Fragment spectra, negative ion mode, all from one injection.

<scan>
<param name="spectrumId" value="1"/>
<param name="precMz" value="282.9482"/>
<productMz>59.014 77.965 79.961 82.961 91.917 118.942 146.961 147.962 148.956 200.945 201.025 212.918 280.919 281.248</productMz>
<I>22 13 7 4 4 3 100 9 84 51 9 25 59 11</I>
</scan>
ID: Reads as inorganic or metal-containing ion. Confidence 0.80. The spectrum may be mixed. Retention time: 48 s. Energy setting: 30.

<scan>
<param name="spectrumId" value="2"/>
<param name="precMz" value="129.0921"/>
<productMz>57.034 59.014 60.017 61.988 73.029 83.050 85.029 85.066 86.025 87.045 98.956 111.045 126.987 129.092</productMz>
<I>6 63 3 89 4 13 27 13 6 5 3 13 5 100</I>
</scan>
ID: Ion formula C7H13O2-; adduct and structure open. Confidence 1.00. Retention time: 105 s. Energy setting: 30.
Peak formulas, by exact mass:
- m/z 129.092 C7H13O2- (precursor)
- m/z 87.045 C4H7O2- (loss of C3H6)
- m/z 85.066 C5H9O- (loss of C2H4O)
- m/z 85.029 C4H5O2- (loss of C3H8)
- m/z 83.050 C5H7O- (loss of C2H6O)
- m/z 73.029 C3H5O2- (loss of C4H8)
- m/z 59.014 C2H3O2- (loss of C5H10)
- m/z 57.034 C3H5O- (loss of C4H8O)

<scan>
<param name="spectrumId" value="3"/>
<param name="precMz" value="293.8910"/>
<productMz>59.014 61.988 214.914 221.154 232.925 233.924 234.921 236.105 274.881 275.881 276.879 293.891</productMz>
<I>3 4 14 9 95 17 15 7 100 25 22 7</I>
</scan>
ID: Reads as inorganic or metal-containing ion. Confidence 0.80. Retention time: 141 s. Energy setting: 30.

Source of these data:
MS platform: Thermo Q Exactive Orbitrap
Run type: blank
Data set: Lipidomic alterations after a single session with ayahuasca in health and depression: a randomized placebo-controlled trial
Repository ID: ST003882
